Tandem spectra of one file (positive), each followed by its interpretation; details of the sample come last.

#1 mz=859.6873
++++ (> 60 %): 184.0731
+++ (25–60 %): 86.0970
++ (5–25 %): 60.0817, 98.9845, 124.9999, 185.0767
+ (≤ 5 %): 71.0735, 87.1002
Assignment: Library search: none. No formula scored well. Fragments with one fitting formula: 86.0970 C5H12N+, 60.0817 C3H10N+. The spectrum may be mixed. Eluted at 428 s. CE 40.

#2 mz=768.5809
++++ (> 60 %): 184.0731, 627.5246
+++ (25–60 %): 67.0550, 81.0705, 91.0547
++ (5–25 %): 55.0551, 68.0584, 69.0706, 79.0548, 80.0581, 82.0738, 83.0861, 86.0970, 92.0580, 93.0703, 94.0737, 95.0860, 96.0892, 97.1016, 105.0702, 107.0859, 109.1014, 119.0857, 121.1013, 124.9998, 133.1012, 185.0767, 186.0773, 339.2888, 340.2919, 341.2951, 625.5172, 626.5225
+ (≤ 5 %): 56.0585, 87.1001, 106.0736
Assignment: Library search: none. No formula scored well. Fragments with one fitting formula: 133.1012 C10H13+, 121.1013 C9H13+, 119.0857 C9H11+, 109.1014 C8H13+, 107.0859 C8H11+, 105.0702 C8H9+, 97.1016 C7H13+, 95.0860 C7H11+, 93.0703 C7H9+, 91.0547 C7H7+, 86.0970 C5H12N+, 83.0861 C6H11+, 81.0705 C6H9+, 79.0548 C6H7+, 69.0706 C5H9+, 67.0550 C5H7+, 55.0551 C4H7+. Commonly read as 91.0547 (benzyl or tropylium), though other structures fit. The spectrum may be mixed. Eluted at 455 s. CE 40.

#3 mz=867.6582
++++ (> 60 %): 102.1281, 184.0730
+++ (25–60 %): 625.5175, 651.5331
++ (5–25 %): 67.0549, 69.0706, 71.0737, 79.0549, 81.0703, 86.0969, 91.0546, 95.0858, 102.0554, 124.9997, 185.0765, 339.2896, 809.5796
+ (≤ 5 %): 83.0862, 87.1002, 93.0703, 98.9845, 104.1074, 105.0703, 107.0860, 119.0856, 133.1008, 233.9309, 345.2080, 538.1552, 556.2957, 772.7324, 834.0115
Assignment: Tentative composition C49H92N2O8P+. The spectrum may be mixed. Eluted at 455 s. CE 40.
Annotated peaks: m/z 67.0549 C5H7+ | m/z 69.0706 C5H9+ | m/z 79.0549 C6H7+ | m/z 81.0703 C6H9+ | m/z 86.0969 C5H12N+ | m/z 91.0546 C7H7+ | m/z 95.0858 C7H11+ | m/z 102.0554 C4H8NO2+ | m/z 102.1281 C6H16N+ | m/z 105.0703 C8H9+ | m/z 107.0860 C8H11+ | m/z 119.0856 C9H11+ | m/z 124.9997 C2H6O4P+ | m/z 339.2896 C21H39O3+ | m/z 809.5796 C45H82N2O8P+ loss of C4H10
Structure candidates for C49H88NO8P [M+NH4]+, most likely first: CCCCCC=CCC=CCC=CCC=CCCCC(=O)OCC(COP(=O)(O)OCCN(C)C)OC(=O)CCCCCCCCCCCC=CCCCCCCCC (0.17) | CCCCCC=CCC=CCC=CCC=CCCCC(=O)OC(COC(=O)CCCCCCCCCCCC=CCCCCCCCC)COP(=O)(O)OCCN(C)C (0.06) | something else (0.77)

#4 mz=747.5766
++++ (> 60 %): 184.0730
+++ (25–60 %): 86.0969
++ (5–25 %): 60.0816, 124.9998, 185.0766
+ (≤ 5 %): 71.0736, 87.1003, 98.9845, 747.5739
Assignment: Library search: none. No formula scored well. Fragments with one fitting formula: 86.0969 C5H12N+, 60.0816 C3H10N+. Eluted at 467 s. CE 40.

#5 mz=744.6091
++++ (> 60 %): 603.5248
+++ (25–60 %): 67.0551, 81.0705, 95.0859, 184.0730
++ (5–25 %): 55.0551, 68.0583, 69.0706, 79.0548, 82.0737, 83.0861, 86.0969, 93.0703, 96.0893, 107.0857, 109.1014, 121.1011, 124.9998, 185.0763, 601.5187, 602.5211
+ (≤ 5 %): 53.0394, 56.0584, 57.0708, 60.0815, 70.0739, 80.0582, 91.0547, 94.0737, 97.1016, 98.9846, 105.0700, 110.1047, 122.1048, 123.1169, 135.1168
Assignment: Likely the lipid SM 37:2;O2 (C42H83N2O6P, [M+H]+). The selected precursor is its M+1 isotope peak. The spectrum may be mixed. Eluted at 471 s. CE 40.

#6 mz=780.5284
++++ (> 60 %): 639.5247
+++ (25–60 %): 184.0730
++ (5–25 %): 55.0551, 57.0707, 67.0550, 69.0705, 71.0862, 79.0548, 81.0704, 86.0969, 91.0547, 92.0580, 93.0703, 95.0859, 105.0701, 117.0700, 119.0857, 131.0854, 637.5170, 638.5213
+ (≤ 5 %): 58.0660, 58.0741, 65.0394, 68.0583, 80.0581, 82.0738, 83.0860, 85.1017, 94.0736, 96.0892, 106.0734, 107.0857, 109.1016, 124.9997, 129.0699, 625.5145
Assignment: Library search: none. No formula scored well. Fragments with one fitting formula: 131.0854 C10H11+, 119.0857 C9H11+, 117.0700 C9H9+, 105.0701 C8H9+, 95.0859 C7H11+, 93.0703 C7H9+, 91.0547 C7H7+, 86.0969 C5H12N+, 81.0704 C6H9+, 79.0548 C6H7+, 71.0862 C5H11+, 69.0705 C5H9+, 67.0550 C5H7+, 57.0707 C4H9+, 55.0551 C4H7+. Commonly read as 91.0547 (benzyl or tropylium), though other structures fit. The spectrum may be mixed. Eluted at 475 s. CE 40.

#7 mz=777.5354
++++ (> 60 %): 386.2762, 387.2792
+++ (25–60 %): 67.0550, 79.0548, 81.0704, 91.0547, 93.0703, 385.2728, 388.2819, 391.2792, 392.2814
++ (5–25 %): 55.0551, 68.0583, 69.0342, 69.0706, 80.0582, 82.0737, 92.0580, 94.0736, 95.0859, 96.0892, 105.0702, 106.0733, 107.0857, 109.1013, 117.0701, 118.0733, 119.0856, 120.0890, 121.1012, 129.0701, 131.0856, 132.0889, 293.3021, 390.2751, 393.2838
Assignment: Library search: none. No formula scored well. Fragments with one fitting formula: 131.0856 C10H11+, 129.0701 C10H9+, 121.1012 C9H13+, 119.0856 C9H11+, 117.0701 C9H9+, 109.1013 C8H13+, 107.0857 C8H11+, 105.0702 C8H9+, 95.0859 C7H11+, 93.0703 C7H9+, 91.0547 C7H7+, 81.0704 C6H9+, 79.0548 C6H7+, 69.0706 C5H9+, 69.0342 C4H5O+, 67.0550 C5H7+, 55.0551 C4H7+. Commonly read as 91.0547 (benzyl or tropylium), though other structures fit. The spectrum may be mixed. Eluted at 476 s. CE 40.

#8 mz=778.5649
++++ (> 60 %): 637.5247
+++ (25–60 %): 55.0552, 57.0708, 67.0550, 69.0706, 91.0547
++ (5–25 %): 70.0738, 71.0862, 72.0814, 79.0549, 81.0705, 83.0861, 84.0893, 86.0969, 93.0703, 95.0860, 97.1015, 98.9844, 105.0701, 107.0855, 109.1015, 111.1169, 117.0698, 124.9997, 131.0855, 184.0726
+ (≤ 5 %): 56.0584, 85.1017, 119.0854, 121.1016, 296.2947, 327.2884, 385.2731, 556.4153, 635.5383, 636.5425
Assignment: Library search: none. No formula scored well. Fragments with one fitting formula: 131.0855 C10H11+, 117.0698 C9H9+, 111.1169 C8H15+, 109.1015 C8H13+, 107.0855 C8H11+, 105.0701 C8H9+, 97.1015 C7H13+, 95.0860 C7H11+, 93.0703 C7H9+, 91.0547 C7H7+, 86.0969 C5H12N+, 83.0861 C6H11+, 81.0705 C6H9+, 79.0549 C6H7+, 72.0814 C4H10N+, 71.0862 C5H11+, 69.0706 C5H9+, 67.0550 C5H7+, 57.0708 C4H9+, 55.0552 C4H7+. Commonly read as 91.0547 (benzyl or tropylium), though other structures fit. The spectrum may be mixed. Eluted at 494 s. CE 40.

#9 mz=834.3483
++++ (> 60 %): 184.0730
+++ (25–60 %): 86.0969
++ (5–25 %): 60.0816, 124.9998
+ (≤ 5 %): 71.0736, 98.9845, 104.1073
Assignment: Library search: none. No formula scored well. Fragments with one fitting formula: 86.0969 C5H12N+, 60.0816 C3H10N+. The spectrum may be mixed. Eluted at 500 s. CE 40.

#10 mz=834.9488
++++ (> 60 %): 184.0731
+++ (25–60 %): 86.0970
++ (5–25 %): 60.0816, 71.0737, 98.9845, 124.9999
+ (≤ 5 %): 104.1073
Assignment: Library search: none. No formula scored well. Fragments with one fitting formula: 86.0970 C5H12N+, 60.0816 C3H10N+. The spectrum may be mixed. Eluted at 502 s. CE 40.

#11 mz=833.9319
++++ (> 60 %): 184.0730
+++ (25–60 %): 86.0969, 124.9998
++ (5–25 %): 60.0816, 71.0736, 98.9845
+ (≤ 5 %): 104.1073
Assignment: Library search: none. No formula scored well. Fragments with one fitting formula: 86.0969 C5H12N+, 60.0816 C3H10N+. The spectrum may be mixed. Eluted at 502 s. CE 40.

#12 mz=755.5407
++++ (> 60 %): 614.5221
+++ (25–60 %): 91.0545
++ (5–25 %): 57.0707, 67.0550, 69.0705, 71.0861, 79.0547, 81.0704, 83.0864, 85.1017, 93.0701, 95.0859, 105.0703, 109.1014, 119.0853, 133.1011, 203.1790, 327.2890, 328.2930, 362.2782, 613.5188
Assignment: Tentative composition C42H77NO8P+. Likely class: Glycerophospholipids. The selected precursor is its M+1 isotope peak. Eluted at 502 s. CE 40.

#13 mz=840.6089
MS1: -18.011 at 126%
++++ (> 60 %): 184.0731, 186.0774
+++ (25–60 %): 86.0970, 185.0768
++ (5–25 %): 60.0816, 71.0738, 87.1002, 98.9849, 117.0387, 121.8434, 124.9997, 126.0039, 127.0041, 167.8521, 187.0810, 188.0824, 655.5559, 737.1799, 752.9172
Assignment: Tentative composition C47H87NO9P+. Another ion of the same compound would help confirm this. Eluted at 506 s. CE 40.
Annotated peaks: m/z 60.0816 C3H10N+ | m/z 86.0970 C5H12N+ | m/z 98.9849 H4O4P+ | m/z 124.9997 C2H6O4P+ | m/z 186.0774 C8H12NO4+

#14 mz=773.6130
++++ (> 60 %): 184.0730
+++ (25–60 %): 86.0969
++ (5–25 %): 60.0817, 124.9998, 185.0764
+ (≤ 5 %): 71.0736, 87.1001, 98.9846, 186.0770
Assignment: Likely the lipid SM 38:2;O3 (C43H85N2O7P, [M+H]+). The spectrum may be mixed. Eluted at 517 s. CE 40.
Annotated peaks: m/z 60.0817 C3H10N+ | m/z 86.0969 C5H12N+ | m/z 124.9998 C2H6O4P+

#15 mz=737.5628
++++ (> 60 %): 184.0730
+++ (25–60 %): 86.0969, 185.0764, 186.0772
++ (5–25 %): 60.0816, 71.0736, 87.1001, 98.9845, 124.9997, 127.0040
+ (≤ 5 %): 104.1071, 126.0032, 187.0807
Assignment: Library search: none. No formula scored well. Fragments with one fitting formula: 127.0040 C5H3O4+, 86.0969 C5H12N+, 60.0816 C3H10N+. The spectrum may be mixed. Eluted at 520 s. CE 40.

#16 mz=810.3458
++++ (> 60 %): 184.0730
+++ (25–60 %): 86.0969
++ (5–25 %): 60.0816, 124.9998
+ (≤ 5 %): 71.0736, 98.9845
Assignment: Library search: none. No formula scored well. Fragments with one fitting formula: 86.0969 C5H12N+, 60.0816 C3H10N+. The spectrum may be mixed. Eluted at 543 s. CE 40.

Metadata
Source: Mus musculus
Mass spectrometer: Thermo Q Exactive Plus Orbitrap
Sample metadata: material: heart; time: 2 weeks post-surgery; method: positive ion mode, reversed phase C18; genotype: Fgf21 floxed control (wild type); treatment: transverse aortic constriction
Title: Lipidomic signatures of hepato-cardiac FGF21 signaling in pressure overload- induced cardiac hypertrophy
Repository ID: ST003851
